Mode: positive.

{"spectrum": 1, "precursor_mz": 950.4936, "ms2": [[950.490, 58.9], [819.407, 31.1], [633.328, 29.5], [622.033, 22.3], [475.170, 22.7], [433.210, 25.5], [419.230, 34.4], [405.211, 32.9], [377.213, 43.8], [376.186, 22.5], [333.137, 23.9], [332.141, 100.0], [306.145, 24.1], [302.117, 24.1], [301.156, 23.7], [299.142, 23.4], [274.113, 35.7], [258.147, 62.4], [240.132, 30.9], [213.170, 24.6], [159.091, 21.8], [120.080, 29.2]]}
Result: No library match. Formula: undetermined. By mass alone: 159.091 C10H11N2+, 120.080 C8H10N+. Often a marker: 159.091 (tryptophan immonium), 120.080 (phenylalanine immonium); isomers are possible. tR 193 s.

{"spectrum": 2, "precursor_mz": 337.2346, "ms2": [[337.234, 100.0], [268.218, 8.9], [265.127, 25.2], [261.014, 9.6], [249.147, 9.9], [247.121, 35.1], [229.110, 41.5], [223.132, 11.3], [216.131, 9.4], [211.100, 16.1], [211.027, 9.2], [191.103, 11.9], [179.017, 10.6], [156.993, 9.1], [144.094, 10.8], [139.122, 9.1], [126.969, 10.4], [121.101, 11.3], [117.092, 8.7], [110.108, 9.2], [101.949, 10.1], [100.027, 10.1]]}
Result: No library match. Formula: undetermined. By mass alone: 139.122 C8H15N2+, 121.101 C9H13+. tR 340 s.

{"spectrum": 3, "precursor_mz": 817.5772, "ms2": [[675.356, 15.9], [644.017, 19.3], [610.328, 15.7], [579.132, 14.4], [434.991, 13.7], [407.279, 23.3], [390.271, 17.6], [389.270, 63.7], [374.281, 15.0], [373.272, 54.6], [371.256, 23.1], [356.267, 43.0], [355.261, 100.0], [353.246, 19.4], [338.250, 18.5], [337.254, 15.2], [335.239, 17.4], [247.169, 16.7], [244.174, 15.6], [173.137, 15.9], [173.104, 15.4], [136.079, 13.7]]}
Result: Ion formula C48H81O10+; adduct and structure open. A better scan would help confirm this. Much of the strong signal is not assigned to this ion. tR 206 s.

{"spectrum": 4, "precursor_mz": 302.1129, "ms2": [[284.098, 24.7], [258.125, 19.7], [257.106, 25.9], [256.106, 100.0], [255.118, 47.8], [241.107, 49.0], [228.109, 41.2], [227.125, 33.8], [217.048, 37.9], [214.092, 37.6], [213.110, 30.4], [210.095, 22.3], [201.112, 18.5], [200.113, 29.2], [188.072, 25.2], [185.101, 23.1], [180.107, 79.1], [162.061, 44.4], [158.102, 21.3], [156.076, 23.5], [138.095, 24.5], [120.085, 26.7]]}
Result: Tentative composition C15H16N3O4+. Much of the strong signal is not assigned to this ion. tR 182 s.

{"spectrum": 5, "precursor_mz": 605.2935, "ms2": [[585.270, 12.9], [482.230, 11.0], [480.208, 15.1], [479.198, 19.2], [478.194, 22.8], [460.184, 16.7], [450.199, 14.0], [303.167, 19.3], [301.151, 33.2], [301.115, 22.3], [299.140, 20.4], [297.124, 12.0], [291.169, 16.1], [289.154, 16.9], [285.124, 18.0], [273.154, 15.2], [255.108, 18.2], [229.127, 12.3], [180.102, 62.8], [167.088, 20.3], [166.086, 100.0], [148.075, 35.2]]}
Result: Tentative composition C25H45N6O9S+. This spectrum alone may not be enough to confirm it. Confidence 0.55. tR 220 s.
Peak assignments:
- 148.075: C9H10NO+
- 166.086: C9H12NO2+
- 180.102: C10H14NO2+
- 229.127: C9H17N4O3+
- 289.154: C16H21N2O3+
- 291.169: C16H23N2O3+
- 301.115: C8H21N4O6S+
- 450.199: C17H32N5O7S+
- 460.184: C18H30N5O7S+
- 478.194: C18H32N5O8S+
- 480.208: C18H34N5O8S+
- 482.230: C23H36N3O6S+

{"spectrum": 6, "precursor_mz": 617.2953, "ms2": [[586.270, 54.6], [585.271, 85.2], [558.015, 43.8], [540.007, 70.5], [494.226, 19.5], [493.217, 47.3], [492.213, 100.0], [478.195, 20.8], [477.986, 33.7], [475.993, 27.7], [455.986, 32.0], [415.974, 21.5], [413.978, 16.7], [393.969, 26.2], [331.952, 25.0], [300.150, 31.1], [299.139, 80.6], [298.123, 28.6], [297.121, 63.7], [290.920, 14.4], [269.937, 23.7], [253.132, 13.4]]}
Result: Tentative composition C34H41N4O7+. Likely class: Tetrapyrroles and derivatives. Confidence 0.54. tR 230 s.
Peak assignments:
- 253.132: C16H17N2O+
- 297.121: C17H17N2O3+
- 299.139: C17H19N2O3+
- 478.195: C26H28N3O6+
- 494.226: C27H32N3O6+
- 585.271: C33H37N4O6+ (loss of CH4O)

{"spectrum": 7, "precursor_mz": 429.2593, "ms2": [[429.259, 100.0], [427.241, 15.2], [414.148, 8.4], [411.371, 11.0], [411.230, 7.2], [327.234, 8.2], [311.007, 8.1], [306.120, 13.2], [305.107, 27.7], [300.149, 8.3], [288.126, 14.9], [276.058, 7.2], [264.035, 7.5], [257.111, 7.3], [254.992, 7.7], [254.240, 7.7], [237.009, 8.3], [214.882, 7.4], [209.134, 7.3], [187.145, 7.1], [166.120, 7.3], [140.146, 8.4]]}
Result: Tentative composition C24H38NaO5+. A better scan would help confirm this. tR 225 s.

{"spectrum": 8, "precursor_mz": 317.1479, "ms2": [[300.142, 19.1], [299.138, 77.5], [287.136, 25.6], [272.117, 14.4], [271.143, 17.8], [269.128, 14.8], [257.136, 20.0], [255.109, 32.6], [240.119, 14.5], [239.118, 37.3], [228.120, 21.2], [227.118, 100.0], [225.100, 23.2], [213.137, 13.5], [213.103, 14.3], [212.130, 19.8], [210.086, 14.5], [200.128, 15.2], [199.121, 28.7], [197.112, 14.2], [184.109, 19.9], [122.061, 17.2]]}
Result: Tentative composition C17H21N2O4+. This ion alone may not settle the call. tR 200 s.

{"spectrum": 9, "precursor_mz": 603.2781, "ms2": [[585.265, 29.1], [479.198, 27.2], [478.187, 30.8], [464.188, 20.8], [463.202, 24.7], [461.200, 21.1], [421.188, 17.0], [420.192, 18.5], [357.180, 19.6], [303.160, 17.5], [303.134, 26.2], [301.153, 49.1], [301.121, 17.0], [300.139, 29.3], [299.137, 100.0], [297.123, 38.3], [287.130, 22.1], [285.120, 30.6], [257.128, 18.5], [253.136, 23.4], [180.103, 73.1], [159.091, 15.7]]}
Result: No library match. Formula: undetermined. Mass differences fit H2O to 585.265. By mass alone: 159.091 C10H11N2+. Often a marker: 159.091 (tryptophan immonium); isomers are possible. tR 200 s.

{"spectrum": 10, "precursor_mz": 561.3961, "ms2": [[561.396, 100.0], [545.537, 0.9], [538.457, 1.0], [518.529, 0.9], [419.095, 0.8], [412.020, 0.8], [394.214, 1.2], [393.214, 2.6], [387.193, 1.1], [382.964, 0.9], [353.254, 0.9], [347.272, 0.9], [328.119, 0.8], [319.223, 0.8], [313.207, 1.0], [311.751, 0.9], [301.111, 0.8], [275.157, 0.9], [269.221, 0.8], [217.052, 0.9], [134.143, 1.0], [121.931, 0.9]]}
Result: Tentative composition C28H58NaO9+. This ion alone may not settle the call. tR 450 s.

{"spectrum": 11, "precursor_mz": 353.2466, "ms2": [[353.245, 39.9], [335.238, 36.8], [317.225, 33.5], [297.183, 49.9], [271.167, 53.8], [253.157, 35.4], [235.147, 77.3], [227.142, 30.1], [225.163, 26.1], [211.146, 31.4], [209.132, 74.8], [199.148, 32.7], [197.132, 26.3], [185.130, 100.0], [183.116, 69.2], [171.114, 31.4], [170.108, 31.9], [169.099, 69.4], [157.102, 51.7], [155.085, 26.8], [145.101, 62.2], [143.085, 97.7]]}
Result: Ion formula C24H33O2+; adduct and structure open. Likely class: Steroids and steroid derivatives. Possibly formed in the source. Confidence 1.00. tR 223 s.
Peak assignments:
- 143.085: C11H11+
- 145.101: C11H13+
- 155.085: C12H11+
- 170.108: C13H14+•
- 183.116: C14H15+
- 197.132: C15H17+
- 199.148: C15H19+
- 209.132: C16H17+
- 225.163: C17H21+
- 227.142: C16H19O+
- 235.147: C18H19+
- 253.157: C18H21O+
- 271.167: C18H23O2+ (loss of C6H10)
- 297.183: C20H25O2+ (loss of C4H8)
- 317.225: C24H29+ (loss of 2 H2O)
- 353.245: C24H33O2+ (precursor)

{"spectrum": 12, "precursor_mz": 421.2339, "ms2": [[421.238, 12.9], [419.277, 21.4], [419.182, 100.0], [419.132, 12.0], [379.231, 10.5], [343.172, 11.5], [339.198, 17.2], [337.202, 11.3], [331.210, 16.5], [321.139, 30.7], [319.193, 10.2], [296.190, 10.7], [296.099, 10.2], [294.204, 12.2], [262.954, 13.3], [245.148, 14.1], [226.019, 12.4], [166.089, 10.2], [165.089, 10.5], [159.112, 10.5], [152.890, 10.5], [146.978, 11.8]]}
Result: Tentative composition C18H39NaO7P+. A better scan would help confirm this. Much of the strong signal is not assigned to this ion. tR 411 s.

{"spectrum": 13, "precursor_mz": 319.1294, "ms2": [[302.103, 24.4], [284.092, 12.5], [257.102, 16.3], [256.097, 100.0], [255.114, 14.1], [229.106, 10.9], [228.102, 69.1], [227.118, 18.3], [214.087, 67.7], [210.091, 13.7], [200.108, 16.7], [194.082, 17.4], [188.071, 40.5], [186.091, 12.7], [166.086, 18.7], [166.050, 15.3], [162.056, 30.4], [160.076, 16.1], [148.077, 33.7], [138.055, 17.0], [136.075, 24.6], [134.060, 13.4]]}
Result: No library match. Formula: undetermined. Mass differences fit NH3 to 302.103, H2O + NH3 to 284.092, CH2O2 + H2O to 255.114. By mass alone: 166.086 C9H12NO2+, 138.055 C7H8NO2+. tR 181 s.

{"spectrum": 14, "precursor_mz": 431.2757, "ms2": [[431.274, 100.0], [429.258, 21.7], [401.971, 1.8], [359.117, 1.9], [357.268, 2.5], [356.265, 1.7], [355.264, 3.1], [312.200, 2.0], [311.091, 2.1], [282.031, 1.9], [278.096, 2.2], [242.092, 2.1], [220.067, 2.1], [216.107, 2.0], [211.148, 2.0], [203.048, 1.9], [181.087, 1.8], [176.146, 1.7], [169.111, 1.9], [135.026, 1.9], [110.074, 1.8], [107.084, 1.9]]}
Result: Tentative composition C24H40NaO5+. tR 250 s.

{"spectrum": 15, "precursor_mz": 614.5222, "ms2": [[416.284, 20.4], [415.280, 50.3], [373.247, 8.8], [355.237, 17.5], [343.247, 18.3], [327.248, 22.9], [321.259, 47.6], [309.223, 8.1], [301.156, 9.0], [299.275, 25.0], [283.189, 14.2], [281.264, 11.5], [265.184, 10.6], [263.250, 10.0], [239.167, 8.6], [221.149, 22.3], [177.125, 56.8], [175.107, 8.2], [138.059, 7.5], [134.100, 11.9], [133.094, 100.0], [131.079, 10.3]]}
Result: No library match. Formula: undetermined. tR 490 s.

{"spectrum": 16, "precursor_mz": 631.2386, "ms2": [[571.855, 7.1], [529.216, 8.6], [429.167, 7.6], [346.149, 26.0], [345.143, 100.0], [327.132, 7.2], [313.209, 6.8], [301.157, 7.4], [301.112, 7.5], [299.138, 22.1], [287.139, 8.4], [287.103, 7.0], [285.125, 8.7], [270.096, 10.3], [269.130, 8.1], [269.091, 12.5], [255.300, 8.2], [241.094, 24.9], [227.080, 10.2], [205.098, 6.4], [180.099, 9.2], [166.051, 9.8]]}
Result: Tentative composition C33H35N4O9+. Confidence 0.54. tR 234 s.
Peak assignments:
- 205.098: C11H13N2O2+
- 227.080: C13H11N2O2+
- 241.094: C11H15NO5+•
- 269.091: C15H13N2O3+
- 269.130: C21H17+
- 270.096: C12H16NO6+
- 287.139: C16H19N2O3+
- 299.138: C17H19N2O3+
- 301.112: C11H17N4O6+
- 301.157: C22H21O+
- 327.132: C18H19N2O4+
- 345.143: C18H21N2O5+
- 429.167: C27H25O5+

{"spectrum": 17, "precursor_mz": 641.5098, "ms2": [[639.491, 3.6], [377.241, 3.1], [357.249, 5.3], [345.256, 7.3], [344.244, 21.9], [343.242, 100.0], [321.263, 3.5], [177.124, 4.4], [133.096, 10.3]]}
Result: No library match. Ranked ion formulas (unconfirmed): C36H69N2O7+, score 0.15. By mass alone: 133.096 C5H13N2O2+. tR 487 s.

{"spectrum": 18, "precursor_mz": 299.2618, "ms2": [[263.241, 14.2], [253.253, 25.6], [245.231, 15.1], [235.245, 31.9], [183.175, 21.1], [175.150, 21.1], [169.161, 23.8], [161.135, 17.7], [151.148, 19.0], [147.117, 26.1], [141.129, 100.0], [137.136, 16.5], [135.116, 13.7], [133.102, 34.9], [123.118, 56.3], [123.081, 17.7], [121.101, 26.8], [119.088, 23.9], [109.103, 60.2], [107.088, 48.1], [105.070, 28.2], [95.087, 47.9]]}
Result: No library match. Formula: undetermined. Mass differences fit 2 H2O to 263.241, 3 H2O to 245.231, CH2O2 + H2O to 235.245. tR 485 s.

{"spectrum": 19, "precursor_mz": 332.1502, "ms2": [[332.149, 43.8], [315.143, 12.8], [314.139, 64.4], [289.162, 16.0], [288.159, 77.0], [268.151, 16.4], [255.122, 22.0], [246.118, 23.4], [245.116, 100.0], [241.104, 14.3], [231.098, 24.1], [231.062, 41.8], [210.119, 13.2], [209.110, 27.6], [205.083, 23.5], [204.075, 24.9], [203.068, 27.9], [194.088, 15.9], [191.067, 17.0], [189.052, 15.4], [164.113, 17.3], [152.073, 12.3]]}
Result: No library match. Formula: undetermined. Mass differences fit H2O to 314.139, CO2 to 288.159. tR 184 s.

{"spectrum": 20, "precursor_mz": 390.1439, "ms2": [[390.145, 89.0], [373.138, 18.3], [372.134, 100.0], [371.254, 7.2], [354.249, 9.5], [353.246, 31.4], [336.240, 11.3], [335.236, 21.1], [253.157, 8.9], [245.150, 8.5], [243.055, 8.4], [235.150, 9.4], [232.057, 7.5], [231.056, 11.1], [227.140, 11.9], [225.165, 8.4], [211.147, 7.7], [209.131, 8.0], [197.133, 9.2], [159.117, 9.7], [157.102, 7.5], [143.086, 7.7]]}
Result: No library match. Formula: undetermined. Mass differences fit H2O to 372.134. By mass alone: 143.086 C11H11+. tR 222 s.

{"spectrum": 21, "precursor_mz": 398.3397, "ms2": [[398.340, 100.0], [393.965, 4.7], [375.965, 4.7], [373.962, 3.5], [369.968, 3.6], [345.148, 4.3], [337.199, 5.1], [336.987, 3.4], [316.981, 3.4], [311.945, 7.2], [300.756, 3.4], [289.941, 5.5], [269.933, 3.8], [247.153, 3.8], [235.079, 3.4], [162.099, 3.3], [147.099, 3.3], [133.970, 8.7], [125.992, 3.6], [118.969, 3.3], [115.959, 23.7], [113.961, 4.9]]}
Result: Tentative composition C27H44NO+. A better scan would help confirm this. tR 231 s.

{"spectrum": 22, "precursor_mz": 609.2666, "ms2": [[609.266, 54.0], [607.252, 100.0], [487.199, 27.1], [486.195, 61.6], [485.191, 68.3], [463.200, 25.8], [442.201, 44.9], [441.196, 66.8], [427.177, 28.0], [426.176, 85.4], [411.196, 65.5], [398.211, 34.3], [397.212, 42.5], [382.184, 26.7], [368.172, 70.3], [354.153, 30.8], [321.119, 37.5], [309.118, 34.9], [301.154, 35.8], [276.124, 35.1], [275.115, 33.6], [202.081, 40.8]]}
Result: Ion C33H38N4NaO6+, likely [M+Na]+ of C33H38N4O6; structure open. Likely class: Tetrapyrroles and derivatives. This ion alone may not settle the call. Confidence 0.81. tR 210 s.
Peak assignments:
- 202.081: C7H12N3O4+
- 276.124: C18H16N2O+•
- 309.118: C13H17N4O5+
- 368.172: C22H23N3NaO+
- 398.211: C27H28NO2+
- 426.176: C24H25N3NaO3+
- 442.201: C28H28NO4+
- 463.200: C30H27N2O3+
- 485.191: C28H30NaO6+
- 486.195: C32H26N2O3+•
- 609.266: C33H38N4NaO6+ (precursor)

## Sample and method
Source: Homo sapiens
Acquired on: maXis
Preparation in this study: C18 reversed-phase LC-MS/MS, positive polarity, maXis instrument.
Sample: method: C18 LC-MS/MS, positive mode, maXis; material: stool; clinical group: inflammatory bowel disease
Study: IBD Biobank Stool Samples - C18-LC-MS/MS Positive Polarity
